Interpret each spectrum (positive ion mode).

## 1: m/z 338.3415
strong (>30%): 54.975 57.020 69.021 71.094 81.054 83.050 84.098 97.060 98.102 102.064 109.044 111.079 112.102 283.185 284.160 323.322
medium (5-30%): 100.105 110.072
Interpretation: Ion formula C22H44NO+; adduct and structure open. A better scan would help confirm this. Much of the strong signal is not assigned to this ion. Retention 20.3 min.

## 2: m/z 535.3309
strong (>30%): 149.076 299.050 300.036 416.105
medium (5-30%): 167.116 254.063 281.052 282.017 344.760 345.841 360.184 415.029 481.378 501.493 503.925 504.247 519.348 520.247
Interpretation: Best ion formula, uncertain: C32H49NaO3P+. This ion alone may not settle the call. Much of the strong signal is not assigned to this ion. Retention 20.3 min.

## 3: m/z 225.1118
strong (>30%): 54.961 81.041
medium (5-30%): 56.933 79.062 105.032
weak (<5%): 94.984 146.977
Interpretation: Ion formula C12H17O4+; adduct and structure open. A better scan would help confirm this. Much of the strong signal is not assigned to this ion. Retention 20.4 min.

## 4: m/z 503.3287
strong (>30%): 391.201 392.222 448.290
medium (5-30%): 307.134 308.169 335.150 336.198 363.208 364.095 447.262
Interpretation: Ion formula C30H48O4P+; adduct and structure open. A better scan would help confirm this. Much of the strong signal is not assigned to this ion. Retention 20.3 min.

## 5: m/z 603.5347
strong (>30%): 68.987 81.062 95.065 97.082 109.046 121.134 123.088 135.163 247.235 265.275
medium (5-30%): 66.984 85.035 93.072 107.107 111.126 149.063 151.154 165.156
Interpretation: Best ion formula, uncertain: C39H71O4+. Retention 20.3 min.

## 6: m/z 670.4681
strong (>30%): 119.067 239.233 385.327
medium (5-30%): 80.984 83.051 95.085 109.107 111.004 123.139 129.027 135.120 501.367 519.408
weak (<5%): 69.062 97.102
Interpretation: Best ion formula, uncertain: C40H64NO7+. A better scan would help confirm this. Much of the strong signal is not assigned to this ion. Retention 20.3 min.

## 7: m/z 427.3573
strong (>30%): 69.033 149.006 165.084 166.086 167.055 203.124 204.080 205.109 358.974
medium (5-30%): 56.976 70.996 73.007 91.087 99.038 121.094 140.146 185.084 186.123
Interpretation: No confident match or formula. Retention 20.4 min.

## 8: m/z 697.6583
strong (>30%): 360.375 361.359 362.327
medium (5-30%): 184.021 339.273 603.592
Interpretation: Ion formula C44H86N2NaO2+; adduct and structure open. This ion alone may not settle the call. Confidence 0.97. Retention 20.4 min.

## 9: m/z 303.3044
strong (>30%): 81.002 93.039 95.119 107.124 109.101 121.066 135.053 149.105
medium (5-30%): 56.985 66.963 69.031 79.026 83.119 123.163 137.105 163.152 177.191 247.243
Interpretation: Ion formula C22H39+; adduct and structure open. A better scan would help confirm this. Much of the strong signal is not assigned to this ion. Retention 20.4 min.

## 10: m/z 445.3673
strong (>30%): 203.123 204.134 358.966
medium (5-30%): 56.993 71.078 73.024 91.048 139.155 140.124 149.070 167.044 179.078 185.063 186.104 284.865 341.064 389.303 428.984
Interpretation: Best ion formula, uncertain: C29H49O3+. A better scan would help confirm this. Much of the strong signal is not assigned to this ion. Retention 20.3 min.

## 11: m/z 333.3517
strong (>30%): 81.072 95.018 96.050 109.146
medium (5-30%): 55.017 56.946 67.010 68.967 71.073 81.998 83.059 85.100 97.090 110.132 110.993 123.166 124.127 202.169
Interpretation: Ion formula C24H45+; adduct and structure open. A better scan would help confirm this. Much of the strong signal is not assigned to this ion. Retention 20.4 min.

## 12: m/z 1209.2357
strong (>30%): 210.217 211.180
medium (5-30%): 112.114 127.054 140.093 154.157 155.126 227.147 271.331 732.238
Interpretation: Not annotated. Retention 20.3 min.

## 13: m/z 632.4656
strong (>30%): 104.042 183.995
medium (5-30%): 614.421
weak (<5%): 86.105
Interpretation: Best ion formula, uncertain: C34H67NO7P+. Retention 20.4 min.

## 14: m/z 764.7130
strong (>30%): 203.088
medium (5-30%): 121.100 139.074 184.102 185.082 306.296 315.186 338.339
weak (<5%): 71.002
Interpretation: Best ion formula, uncertain: C48H94NO5+. Much of the strong signal is not assigned to this ion. Retention 20.4 min.

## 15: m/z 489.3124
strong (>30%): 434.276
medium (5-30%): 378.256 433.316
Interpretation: Ion formula C29H46O4P+; adduct and structure open. A better scan would help confirm this. Retention 20.4 min.

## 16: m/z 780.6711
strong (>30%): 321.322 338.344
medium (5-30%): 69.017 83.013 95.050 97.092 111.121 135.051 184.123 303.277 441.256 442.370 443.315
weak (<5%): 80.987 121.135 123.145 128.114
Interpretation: Best ion formula, uncertain: C47H90NO7+. Retention 20.4 min.

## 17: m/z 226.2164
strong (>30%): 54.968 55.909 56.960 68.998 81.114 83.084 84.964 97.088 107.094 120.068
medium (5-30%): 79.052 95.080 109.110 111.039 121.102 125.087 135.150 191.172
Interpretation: Best ion formula, uncertain: C14H28NO+. Much of the strong signal is not assigned to this ion. Retention 20.4 min.

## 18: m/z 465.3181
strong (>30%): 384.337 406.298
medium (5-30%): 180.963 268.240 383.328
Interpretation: Ion formula C25H46NaO6+; adduct and structure open. A better scan would help confirm this. Retention 20.4 min.

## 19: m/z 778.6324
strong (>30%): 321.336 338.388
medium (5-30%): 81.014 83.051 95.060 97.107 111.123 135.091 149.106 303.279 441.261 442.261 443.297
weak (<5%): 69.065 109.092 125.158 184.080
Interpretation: Best ion formula, uncertain: C43H89NO8P+. Retention 20.4 min.

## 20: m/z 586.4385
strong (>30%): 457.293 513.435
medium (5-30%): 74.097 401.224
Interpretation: Best ion formula, uncertain: C36H61NO3P+. Retention 20.3 min.

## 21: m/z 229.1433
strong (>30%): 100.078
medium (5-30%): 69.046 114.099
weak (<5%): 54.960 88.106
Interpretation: Best ion formula, uncertain: C12H21O4+. This ion alone may not settle the call. Much of the strong signal is not assigned to this ion. Retention 20.3 min.

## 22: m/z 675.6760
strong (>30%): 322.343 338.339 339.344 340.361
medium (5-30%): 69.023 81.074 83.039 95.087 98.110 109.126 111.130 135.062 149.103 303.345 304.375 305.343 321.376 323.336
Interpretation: Ion formula C44H87N2O2+; adduct and structure open. A better scan would help confirm this. Much of the strong signal is not assigned to this ion. Retention 20.4 min.

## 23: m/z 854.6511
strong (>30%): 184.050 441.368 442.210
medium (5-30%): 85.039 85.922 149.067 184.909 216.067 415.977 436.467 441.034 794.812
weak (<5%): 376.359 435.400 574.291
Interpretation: Best ion formula, uncertain: C52H88NO8+. This ion alone may not settle the call. Retention 20.3 min.

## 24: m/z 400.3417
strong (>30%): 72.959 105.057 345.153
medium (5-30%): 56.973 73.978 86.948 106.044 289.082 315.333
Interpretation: Best ion formula, uncertain: C23H46NO4+. Much of the strong signal is not assigned to this ion. Retention 20.4 min.

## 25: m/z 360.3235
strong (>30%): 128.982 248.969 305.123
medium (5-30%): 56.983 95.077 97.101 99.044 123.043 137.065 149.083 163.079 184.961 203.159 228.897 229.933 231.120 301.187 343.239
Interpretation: Best ion formula, uncertain: C22H43NNaO+. This ion alone may not settle the call. Much of the strong signal is not assigned to this ion. Retention 20.3 min.

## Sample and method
Sample origin: Homo sapiens
Instrument: Orbitrap Eclipse
Material: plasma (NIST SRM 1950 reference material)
Method: MS/MS in quadrupole linear ion trap
Dataset: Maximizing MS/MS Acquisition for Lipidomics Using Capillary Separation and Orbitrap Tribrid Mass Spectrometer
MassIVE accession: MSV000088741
